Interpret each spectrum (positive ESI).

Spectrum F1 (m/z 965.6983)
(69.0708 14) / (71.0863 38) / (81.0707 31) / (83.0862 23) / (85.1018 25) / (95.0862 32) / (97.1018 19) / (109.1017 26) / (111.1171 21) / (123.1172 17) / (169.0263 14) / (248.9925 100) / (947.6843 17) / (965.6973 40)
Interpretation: Fragments with one fitting formula: 123.1172 C9H15+, 111.1171 C8H15+, 109.1017 C8H13+, 97.1018 C7H13+, 95.0862 C7H11+, 85.1018 C6H13+, 83.0862 C6H11+, 81.0707 C6H9+, 71.0863 C5H11+. RT = 25.5 min

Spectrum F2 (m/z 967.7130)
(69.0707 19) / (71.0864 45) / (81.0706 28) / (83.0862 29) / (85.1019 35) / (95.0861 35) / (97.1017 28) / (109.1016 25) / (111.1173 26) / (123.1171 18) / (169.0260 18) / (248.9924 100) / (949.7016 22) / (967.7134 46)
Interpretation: Fragments with one fitting formula: 123.1171 C9H15+, 111.1173 C8H15+, 109.1016 C8H13+, 97.1017 C7H13+, 95.0861 C7H11+, 85.1019 C6H13+, 83.0862 C6H11+, 81.0706 C6H9+. RT = 25.3 min

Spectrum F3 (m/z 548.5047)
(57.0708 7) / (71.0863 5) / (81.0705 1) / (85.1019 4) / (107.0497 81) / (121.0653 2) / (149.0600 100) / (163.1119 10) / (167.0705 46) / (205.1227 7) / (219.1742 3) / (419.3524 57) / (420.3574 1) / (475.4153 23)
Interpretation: [M+NH4]+ of C35H62O3; probably Irganox 1076, CCCCCCCCCCCCCCCCCCOC(=O)CCc1cc(C(C)(C)C)c(O)c(C(C)(C)C)c1 or a near isomer. Likely class: Fatty Acyls. Confidence 0.73. RT = 25.2 min.
Peak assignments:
- 57.0708 C4H9+
- 71.0863 C5H11+
- 85.1019 C6H13+
- 107.0497 C7H7O+
- 149.0600 C9H9O2+
- 163.1119 C11H15O+
- 167.0705 C9H11O3+
- 205.1227 C13H17O2+
Possible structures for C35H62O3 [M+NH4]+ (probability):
- Irganox 1076, CCCCCCCCCCCCCCCCCCOC(=O)CCc1cc(C(C)(C)C)c(O)c(C(C)(C)C)c1 0.73
- octadecyl 3-(2,3-ditert-butyl-4-hydroxyphenyl)propanoate, CCCCCCCCCCCCCCCCCCOC(=O)CCc1ccc(O)c(C(C)(C)C)c1C(C)(C)C 0.05
- other 0.22

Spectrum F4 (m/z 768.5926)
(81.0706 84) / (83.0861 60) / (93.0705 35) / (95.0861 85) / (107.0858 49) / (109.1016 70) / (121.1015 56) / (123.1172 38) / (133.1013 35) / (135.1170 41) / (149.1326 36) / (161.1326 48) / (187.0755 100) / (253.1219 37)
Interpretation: Likely formula C51H74O4 ([M+NH4]+, ion C51H78NO4+). Confidence 0.76. RT = 25.4 min.
Peak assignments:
- 81.0706 C6H9+
- 83.0861 C6H11+
- 93.0705 C7H9+
- 95.0861 C7H11+
- 107.0858 C8H11+
- 109.1016 C8H13+
- 121.1015 C9H13+
- 123.1172 C9H15+
- 133.1013 C10H13+
- 135.1170 C10H15+
- 149.1326 C11H17+
- 161.1326 C12H17+
- 187.0755 C12H11O2+

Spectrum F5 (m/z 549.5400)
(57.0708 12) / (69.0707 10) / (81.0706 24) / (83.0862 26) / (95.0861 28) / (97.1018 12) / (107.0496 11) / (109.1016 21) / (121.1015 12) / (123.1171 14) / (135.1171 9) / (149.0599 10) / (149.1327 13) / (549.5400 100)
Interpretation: Formula candidates: C40H69+ 0.83. Assuming C40H69+: fragment formulas: 149.1327 C11H17+, 135.1171 C10H15+, 123.1171 C9H15+, 121.1015 C9H13+, 109.1016 C8H13+, 97.1018 C7H13+, 95.0861 C7H11+, 83.0862 C6H11+, 81.0706 C6H9+, 69.0707 C5H9+, 57.0708 C4H9+. RT = 25.3 min

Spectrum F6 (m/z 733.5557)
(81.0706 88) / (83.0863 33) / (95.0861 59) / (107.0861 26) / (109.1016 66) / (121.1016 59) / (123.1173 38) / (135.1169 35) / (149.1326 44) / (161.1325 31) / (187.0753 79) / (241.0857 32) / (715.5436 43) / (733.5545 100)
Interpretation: Best ion formula, uncertain: C51H73O3+. Confidence 0.77. RT = 25.3 min.
Peak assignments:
- 81.0706 C6H9+
- 83.0863 C6H11+
- 95.0861 C7H11+
- 107.0861 C8H11+
- 109.1016 C8H13+
- 121.1016 C9H13+
- 123.1173 C9H15+
- 135.1169 C10H15+
- 149.1326 C11H17+
- 161.1325 C12H17+
- 187.0753 C12H11O2+
- 733.5545 precursor

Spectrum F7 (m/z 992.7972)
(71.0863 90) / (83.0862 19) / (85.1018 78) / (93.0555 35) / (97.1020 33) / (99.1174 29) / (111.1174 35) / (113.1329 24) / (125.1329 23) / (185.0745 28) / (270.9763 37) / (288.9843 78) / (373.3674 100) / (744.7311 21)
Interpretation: Fragments with one fitting formula: 125.1329 C9H17+, 113.1329 C8H17+, 111.1174 C8H15+, 99.1174 C7H15+, 97.1020 C7H13+, 93.0555 C3H9O3+, 85.1018 C6H13+, 83.0862 C6H11+, 71.0863 C5H11+. RT = 25.5 min

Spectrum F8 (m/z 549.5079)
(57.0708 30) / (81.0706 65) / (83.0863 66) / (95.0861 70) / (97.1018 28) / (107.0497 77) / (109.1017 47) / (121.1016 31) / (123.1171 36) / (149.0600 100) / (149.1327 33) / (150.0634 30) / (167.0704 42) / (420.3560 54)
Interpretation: Tentatively Irganox 1076, CCCCCCCCCCCCCCCCCCOC(=O)CCc1cc(C(C)(C)C)c(O)c(C(C)(C)C)c1 or a related isomer (C35H62O3, [M+NH4]+). The selected precursor is its M+1 isotope peak. Confidence 0.68. RT = 25.3 min

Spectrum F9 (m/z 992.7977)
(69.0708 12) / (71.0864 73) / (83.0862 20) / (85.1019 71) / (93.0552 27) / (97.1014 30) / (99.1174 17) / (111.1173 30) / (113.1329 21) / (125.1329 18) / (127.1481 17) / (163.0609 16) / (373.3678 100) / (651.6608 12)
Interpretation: Fragments with one fitting formula: 163.0609 C6H11O5+, 125.1329 C9H17+, 113.1329 C8H17+, 111.1173 C8H15+, 99.1174 C7H15+, 97.1014 C7H13+, 93.0552 C3H9O3+, 85.1019 C6H13+, 83.0862 C6H11+. RT = 25.3 min

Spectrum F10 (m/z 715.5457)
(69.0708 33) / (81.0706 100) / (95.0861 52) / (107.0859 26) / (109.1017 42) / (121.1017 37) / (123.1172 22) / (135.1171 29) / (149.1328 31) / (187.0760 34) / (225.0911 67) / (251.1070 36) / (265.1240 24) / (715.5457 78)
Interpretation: Best ion formula, uncertain: C51H71O2+. Confidence 0.63. RT = 25.5 min.
Peak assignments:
- 69.0708 C5H9+
- 81.0706 C6H9+
- 95.0861 C7H11+
- 107.0859 C8H11+
- 109.1017 C8H13+
- 121.1017 C9H13+
- 123.1172 C9H15+
- 135.1171 C10H15+
- 149.1328 C11H17+
- 187.0760 C12H11O2+
- 225.0911 C15H13O2+
- 251.1070 C17H15O2+
- 265.1240 C18H17O2+
- 715.5457 precursor

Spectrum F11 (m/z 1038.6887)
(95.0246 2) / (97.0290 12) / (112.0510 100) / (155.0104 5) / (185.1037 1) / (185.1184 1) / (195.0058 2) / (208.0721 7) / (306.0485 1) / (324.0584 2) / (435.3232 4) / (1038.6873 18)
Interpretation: Tentatively CDP-2,3-bis-O-(phytanyl)-glycerol, CC(C)CCCC(C)CCCC(C)CCCC(C)CCOCC(COP(=O)(O)OP(=O)(O)OCC1OC(n2ccc(N)nc2=O)C(O)C1O)OCCC(C)CCCC(C)CCCC(C)CCCC(C)C or a related isomer (C52H101N3O13P2, [M+H]+). Confidence 0.51. RT = 25.4 min.
Peak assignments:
- 97.0290 C5H5O2+
- 112.0510 C4H6N3O+
- 208.0721 C9H10N3O3+
- 1038.6873 precursor
Possible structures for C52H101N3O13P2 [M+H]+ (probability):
- CDP-2,3-bis-O-(phytanyl)-glycerol, CC(C)CCCC(C)CCCC(C)CCCC(C)CCOCC(COP(=O)(O)OP(=O)(O)OCC1OC(n2ccc(N)nc2=O)C(O)C1O)OCCC(C)CCCC(C)CCCC(C)CCCC(C)C 0.30
- other 0.70

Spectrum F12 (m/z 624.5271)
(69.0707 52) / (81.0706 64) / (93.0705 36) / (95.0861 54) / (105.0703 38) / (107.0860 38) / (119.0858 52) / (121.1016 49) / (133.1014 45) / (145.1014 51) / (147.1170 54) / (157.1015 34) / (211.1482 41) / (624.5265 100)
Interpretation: Fragments with one fitting formula: 157.1015 C12H13+, 145.1014 C11H13+, 133.1014 C10H13+, 121.1016 C9H13+, 119.0858 C9H11+, 107.0860 C8H11+, 105.0703 C8H9+, 95.0861 C7H11+, 93.0705 C7H9+, 81.0706 C6H9+, 69.0707 C5H9+. RT = 25.3 min

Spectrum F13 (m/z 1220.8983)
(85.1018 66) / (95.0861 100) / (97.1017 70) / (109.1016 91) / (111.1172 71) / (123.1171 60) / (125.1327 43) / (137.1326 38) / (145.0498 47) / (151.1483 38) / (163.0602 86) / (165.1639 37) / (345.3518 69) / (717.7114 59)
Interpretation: Fragments with one fitting formula: 125.1327 C9H17+, 123.1171 C9H15+, 111.1172 C8H15+, 109.1016 C8H13+, 97.1017 C7H13+, 95.0861 C7H11+, 85.1018 C6H13+. RT = 25.4 min

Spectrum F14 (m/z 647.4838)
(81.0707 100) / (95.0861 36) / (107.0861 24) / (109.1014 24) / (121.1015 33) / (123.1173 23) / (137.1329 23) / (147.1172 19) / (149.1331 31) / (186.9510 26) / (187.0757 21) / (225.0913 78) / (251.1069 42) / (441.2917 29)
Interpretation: Best ion formula, uncertain: C46H63O2+. Confidence 0.58. RT = 25.3 min.
Peak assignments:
- 81.0707 C6H9+
- 95.0861 C7H11+
- 107.0861 C8H11+
- 109.1014 C8H13+
- 121.1015 C9H13+
- 123.1173 C9H15+
- 137.1329 C10H17+
- 147.1172 C11H15+
- 149.1331 C11H17+
- 187.0757 C12H11O2+
- 225.0913 C15H13O2+
- 251.1069 C17H15O2+

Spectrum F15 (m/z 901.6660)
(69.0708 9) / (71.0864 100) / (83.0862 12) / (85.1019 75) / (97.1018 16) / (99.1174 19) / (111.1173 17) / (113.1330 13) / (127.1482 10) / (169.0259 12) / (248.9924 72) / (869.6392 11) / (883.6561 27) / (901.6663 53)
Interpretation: Tentatively PGP-Me, COP(=O)(O)OCC(O)COP(=O)(O)OCC(COCCC(C)CCCC(C)CCCC(C)CCCC(C)C)OCCC(C)CCCC(C)CCCC(C)CCCC(C)C or a related isomer (C47H98O11P2, [M+H]+). Confidence 0.54. RT = 25.3 min.
Peak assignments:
- 69.0708 C5H9+
- 71.0864 C5H11+
- 83.0862 C6H11+
- 85.1019 C6H13+
- 97.1018 C7H13+
- 99.1174 C7H15+
- 111.1173 C8H15+
- 113.1330 C8H17+
- 127.1482 C9H19+
- 169.0259 C4H10O5P+
- 901.6663 precursor
Possible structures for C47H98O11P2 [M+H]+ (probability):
- PGP-Me, COP(=O)(O)OCC(O)COP(=O)(O)OCC(COCCC(C)CCCC(C)CCCC(C)CCCC(C)C)OCCC(C)CCCC(C)CCCC(C)CCCC(C)C 0.54
- other 0.46

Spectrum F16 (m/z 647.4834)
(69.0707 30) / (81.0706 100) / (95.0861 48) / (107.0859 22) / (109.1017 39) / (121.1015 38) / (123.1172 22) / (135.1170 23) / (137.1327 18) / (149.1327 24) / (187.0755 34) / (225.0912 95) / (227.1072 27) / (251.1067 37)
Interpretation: Best ion formula, uncertain: C46H63O2+. Confidence 0.58. RT = 25.5 min.
Peak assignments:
- 69.0707 C5H9+
- 81.0706 C6H9+
- 95.0861 C7H11+
- 107.0859 C8H11+
- 109.1017 C8H13+
- 121.1015 C9H13+
- 123.1172 C9H15+
- 135.1170 C10H15+
- 137.1327 C10H17+
- 149.1327 C11H17+
- 187.0755 C12H11O2+
- 225.0912 C15H13O2+
- 227.1072 C15H15O2+

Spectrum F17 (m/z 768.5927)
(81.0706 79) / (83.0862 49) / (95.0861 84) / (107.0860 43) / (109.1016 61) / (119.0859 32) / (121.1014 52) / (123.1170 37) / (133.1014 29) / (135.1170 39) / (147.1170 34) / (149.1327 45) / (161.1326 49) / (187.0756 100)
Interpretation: Likely formula C51H74O4 ([M+NH4]+, ion C51H78NO4+). Confidence 0.75. RT = 25.3 min.
Peak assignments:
- 81.0706 C6H9+
- 83.0862 C6H11+
- 95.0861 C7H11+
- 107.0860 C8H11+
- 109.1016 C8H13+
- 119.0859 C9H11+
- 121.1014 C9H13+
- 123.1170 C9H15+
- 133.1014 C10H13+
- 135.1170 C10H15+
- 147.1170 C11H15+
- 149.1327 C11H17+
- 161.1326 C12H17+
- 187.0756 C12H11O2+

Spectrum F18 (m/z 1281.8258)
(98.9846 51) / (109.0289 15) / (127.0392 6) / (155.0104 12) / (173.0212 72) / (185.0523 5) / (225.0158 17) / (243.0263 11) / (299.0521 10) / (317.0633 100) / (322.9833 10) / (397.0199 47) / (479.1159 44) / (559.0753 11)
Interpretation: Fragments with one fitting formula: 127.0392 C6H7O3+, 109.0289 C6H5O2+. RT = 25.4 min

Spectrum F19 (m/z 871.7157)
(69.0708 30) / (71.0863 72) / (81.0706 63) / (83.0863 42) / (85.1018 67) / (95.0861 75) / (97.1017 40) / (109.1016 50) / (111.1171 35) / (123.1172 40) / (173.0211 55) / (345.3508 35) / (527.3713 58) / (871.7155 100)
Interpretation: Fragments with one fitting formula: 123.1172 C9H15+, 111.1171 C8H15+, 109.1016 C8H13+, 97.1017 C7H13+, 95.0861 C7H11+, 85.1018 C6H13+, 83.0863 C6H11+, 81.0706 C6H9+, 71.0863 C5H11+. RT = 25.4 min

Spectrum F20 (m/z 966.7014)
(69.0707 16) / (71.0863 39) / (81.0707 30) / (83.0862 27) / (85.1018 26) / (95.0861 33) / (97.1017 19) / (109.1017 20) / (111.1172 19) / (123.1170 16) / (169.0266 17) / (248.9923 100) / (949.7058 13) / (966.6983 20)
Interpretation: Fragments with one fitting formula: 123.1170 C9H15+, 111.1172 C8H15+, 109.1017 C8H13+, 97.1017 C7H13+, 95.0861 C7H11+, 85.1018 C6H13+, 83.0862 C6H11+, 81.0707 C6H9+, 71.0863 C5H11+, 69.0707 C5H9+. RT = 25.4 min

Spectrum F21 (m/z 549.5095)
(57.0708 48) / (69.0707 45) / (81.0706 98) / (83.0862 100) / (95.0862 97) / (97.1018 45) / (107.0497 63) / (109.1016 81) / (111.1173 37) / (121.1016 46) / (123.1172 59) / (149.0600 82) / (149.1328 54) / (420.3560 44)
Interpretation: Tentatively Irganox 1076, CCCCCCCCCCCCCCCCCCOC(=O)CCc1cc(C(C)(C)C)c(O)c(C(C)(C)C)c1 or a related isomer (C35H62O3, [M+NH4]+). The selected precursor is its M+1 isotope peak. Confidence 0.60. RT = 25.5 min

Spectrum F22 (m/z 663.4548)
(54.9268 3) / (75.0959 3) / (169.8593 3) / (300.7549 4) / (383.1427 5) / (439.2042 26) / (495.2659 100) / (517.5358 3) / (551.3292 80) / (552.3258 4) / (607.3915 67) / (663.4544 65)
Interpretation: Likely Tris(2,4-di-tert-butylphenyl)phosphate, CC(C)(C)c1ccc(OP(=O)(Oc2ccc(C(C)(C)C)cc2C(C)(C)C)Oc2ccc(C(C)(C)C)cc2C(C)(C)C)c(C(C)(C)C)c1 (C42H63O4P, [M+H]+). RT = 25.4 min

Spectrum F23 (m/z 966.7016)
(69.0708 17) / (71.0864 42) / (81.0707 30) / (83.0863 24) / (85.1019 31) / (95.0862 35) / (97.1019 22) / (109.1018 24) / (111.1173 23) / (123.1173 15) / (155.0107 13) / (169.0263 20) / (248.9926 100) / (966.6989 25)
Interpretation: Fragments with one fitting formula: 123.1173 C9H15+, 111.1173 C8H15+, 109.1018 C8H13+, 97.1019 C7H13+, 95.0862 C7H11+, 85.1019 C6H13+, 83.0863 C6H11+, 81.0707 C6H9+. RT = 25.5 min

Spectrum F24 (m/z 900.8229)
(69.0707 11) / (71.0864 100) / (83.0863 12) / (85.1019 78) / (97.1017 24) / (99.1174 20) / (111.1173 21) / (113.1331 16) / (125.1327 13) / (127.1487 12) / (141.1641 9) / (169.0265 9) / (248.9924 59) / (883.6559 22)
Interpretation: Fragments with one fitting formula: 141.1641 C10H21+, 127.1487 C9H19+, 125.1327 C9H17+, 113.1331 C8H17+, 111.1173 C8H15+, 99.1174 C7H15+, 97.1017 C7H13+, 85.1019 C6H13+, 83.0863 C6H11+, 69.0707 C5H9+. RT = 25.4 min

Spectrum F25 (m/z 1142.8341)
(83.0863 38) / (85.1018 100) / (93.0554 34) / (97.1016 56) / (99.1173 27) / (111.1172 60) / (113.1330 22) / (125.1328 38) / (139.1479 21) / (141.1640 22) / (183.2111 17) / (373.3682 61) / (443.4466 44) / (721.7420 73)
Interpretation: Fragments with one fitting formula: 141.1640 C10H21+, 125.1328 C9H17+, 113.1330 C8H17+, 111.1172 C8H15+, 99.1173 C7H15+, 97.1016 C7H13+, 93.0554 C3H9O3+, 85.1018 C6H13+, 83.0863 C6H11+. RT = 25.4 min

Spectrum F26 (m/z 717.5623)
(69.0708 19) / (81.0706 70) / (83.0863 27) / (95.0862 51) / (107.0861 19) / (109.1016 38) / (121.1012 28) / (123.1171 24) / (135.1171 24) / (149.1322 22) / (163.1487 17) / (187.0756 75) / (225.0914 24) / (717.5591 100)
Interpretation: Fragments with one fitting formula: 163.1487 C12H19+, 135.1171 C10H15+, 123.1171 C9H15+, 109.1016 C8H13+, 107.0861 C8H11+, 95.0862 C7H11+, 83.0863 C6H11+, 81.0706 C6H9+. RT = 25.3 min

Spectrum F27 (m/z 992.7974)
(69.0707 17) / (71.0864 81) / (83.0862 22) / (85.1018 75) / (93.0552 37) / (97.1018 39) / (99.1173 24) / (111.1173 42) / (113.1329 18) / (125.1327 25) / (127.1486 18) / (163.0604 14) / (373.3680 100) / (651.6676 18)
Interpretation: Fragments with one fitting formula: 127.1486 C9H19+, 125.1327 C9H17+, 113.1329 C8H17+, 111.1173 C8H15+, 99.1173 C7H15+, 97.1018 C7H13+, 93.0552 C3H9O3+, 85.1018 C6H13+, 83.0862 C6H11+. RT = 25.2 min

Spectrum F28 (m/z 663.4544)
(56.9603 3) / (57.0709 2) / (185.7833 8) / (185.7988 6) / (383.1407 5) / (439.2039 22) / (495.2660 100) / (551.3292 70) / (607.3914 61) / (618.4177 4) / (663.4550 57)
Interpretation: Likely Tris(2,4-di-tert-butylphenyl)phosphate, CC(C)(C)c1ccc(OP(=O)(Oc2ccc(C(C)(C)C)cc2C(C)(C)C)Oc2ccc(C(C)(C)C)cc2C(C)(C)C)c(C(C)(C)C)c1 (C42H63O4P, [M+H]+). RT = 25.3 min

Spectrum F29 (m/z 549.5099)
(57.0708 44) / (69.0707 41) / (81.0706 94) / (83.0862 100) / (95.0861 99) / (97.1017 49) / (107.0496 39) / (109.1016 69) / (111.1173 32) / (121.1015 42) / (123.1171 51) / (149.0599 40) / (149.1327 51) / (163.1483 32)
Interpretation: Fragments with one fitting formula: 149.1327 C11H17+, 123.1171 C9H15+, 121.1015 C9H13+, 111.1173 C8H15+, 109.1016 C8H13+, 107.0496 C7H7O+, 97.1017 C7H13+, 95.0861 C7H11+, 83.0862 C6H11+, 81.0706 C6H9+, 69.0707 C5H9+. RT = 25.3 min

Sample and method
Source: Halapricum desulfurican
Acquired on: Q Exactive
Run details: material: archaeal cells, intact polar lipids; strain: HSR12-1
Dataset: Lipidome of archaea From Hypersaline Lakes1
